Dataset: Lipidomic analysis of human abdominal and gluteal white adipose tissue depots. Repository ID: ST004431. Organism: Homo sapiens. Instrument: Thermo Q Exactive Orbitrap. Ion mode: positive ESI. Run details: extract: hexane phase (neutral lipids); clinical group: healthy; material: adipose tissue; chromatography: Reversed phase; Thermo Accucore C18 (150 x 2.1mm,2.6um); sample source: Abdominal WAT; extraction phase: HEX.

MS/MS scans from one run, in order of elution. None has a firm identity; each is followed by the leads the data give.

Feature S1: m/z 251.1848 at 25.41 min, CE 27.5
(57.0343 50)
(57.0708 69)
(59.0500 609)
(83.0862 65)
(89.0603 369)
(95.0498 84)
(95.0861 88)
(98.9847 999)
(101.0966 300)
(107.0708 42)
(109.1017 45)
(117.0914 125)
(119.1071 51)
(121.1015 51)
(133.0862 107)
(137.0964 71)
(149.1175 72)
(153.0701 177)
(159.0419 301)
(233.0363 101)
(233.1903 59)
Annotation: C12H27O5+; most likely C12H26O5 as [M+H]+. No structure assigned. The spectrum may be mixed.

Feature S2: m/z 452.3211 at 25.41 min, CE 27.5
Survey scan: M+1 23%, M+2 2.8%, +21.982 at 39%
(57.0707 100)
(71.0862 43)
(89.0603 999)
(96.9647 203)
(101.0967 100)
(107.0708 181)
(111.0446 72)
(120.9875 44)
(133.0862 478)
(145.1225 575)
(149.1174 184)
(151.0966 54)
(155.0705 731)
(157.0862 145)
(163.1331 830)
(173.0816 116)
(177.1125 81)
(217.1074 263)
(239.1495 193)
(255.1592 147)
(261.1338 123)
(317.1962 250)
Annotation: [M+NH4]+ of C22H42O8, probably Bis[2-(2-butoxyethoxy)ethyl] hexandioate, CCCCOCCOCCOC(=O)CCCCC(=O)OCCOCCOCCCC. (p = 0.72).
Peak assignments: 57.0707: C4H9+; 71.0862: C5H11+; 89.0603: C4H9O2+; 101.0967: C6H13O+; 107.0708: C4H11O3+; 111.0446: C6H7O2+; 133.0862: C6H13O3+; 145.1225: C8H17O2+; 149.1174: C7H17O3+; 151.0966: C6H15O4+; 155.0705: C8H11O3+; 157.0862: C8H13O3+; 163.1331: C8H19O3+; 173.0816: C8H13O4+; 177.1125: C8H17O4+; 217.1074: C10H17O5+; 239.1495: C10H23O6+
Structure candidates for C22H42O8 [M+NH4]+, most likely first: Bis[2-(2-butoxyethoxy)ethyl] hexandioate, CCCCOCCOCCOC(=O)CCCCC(=O)OCCOCCOCCCC: 72%; none of these: 28%

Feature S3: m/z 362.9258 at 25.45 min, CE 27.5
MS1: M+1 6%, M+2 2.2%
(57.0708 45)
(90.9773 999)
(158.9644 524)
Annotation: Likely salt cluster ion: C5H5O10Na6+. (p = 0.94)

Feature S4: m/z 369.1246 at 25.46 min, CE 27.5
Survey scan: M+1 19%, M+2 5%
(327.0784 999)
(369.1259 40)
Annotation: [M+H]+ of C21H21O4P; best candidate, uncertain: 2-Isopropylphenyl diphenyl phosphate, CC(C)c1ccccc1OP(=O)(Oc1ccccc1)Oc1ccccc1. Likely class: Organic phosphoric acids and derivatives. (p = 0.56).
Peak assignments: 327.0784: C18H16O4P+ loss of C3H6; 369.1259: C21H22O4P+ (precursor)
Structure candidates for C21H21O4P [M+H]+, most likely first: 2-Isopropylphenyl diphenyl phosphate, CC(C)c1ccccc1OP(=O)(Oc1ccccc1)Oc1ccccc1: 56%; diphenyl (4-propan-2-ylphenyl) phosphate, CC(C)c1ccc(OP(=O)(Oc2ccccc2)Oc2ccccc2)cc1: 16%; none of these: 28%

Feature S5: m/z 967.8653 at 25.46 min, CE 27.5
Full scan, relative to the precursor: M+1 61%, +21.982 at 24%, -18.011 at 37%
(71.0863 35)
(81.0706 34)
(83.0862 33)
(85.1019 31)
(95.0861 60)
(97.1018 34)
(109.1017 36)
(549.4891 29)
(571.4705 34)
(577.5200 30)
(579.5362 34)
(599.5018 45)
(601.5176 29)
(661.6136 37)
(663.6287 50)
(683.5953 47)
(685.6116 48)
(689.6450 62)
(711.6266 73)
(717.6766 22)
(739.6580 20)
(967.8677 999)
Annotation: Ion formula probably C61H116NaO6+. (p = 0.65).
Peak assignments: 71.0863: C5H11+; 81.0706: C6H9+; 83.0862: C6H11+; 85.1019: C6H13+; 95.0861: C7H11+; 97.1018: C7H13+; 109.1017: C8H13+; 571.4705: C35H64NaO4+; 599.5018: C37H68NaO4+; 601.5176: C37H70NaO4+; 663.6287: C41H84NaO4+; 685.6116: C43H82NaO4+; 967.8677: C61H116NaO6+ (precursor)

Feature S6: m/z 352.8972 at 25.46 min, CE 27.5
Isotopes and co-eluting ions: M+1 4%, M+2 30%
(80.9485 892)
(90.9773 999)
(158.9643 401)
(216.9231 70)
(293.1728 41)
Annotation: Likely inorganic or metal-containing ion. (p = 0.80)

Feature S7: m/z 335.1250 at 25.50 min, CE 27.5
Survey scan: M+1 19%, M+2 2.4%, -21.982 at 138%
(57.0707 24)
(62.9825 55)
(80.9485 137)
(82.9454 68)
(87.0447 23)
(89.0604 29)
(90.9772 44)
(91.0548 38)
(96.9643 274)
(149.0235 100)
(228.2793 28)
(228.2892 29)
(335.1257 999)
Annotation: Ion formula probably C19H20NaO4+. A better scan would help confirm this.

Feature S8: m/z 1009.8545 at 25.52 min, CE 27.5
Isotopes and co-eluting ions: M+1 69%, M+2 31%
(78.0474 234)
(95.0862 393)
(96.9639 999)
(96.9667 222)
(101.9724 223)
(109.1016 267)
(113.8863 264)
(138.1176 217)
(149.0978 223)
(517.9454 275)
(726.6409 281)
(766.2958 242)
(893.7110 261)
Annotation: Ion formula C63H118KO6+; adduct and structure open. This ion alone may not settle the call.
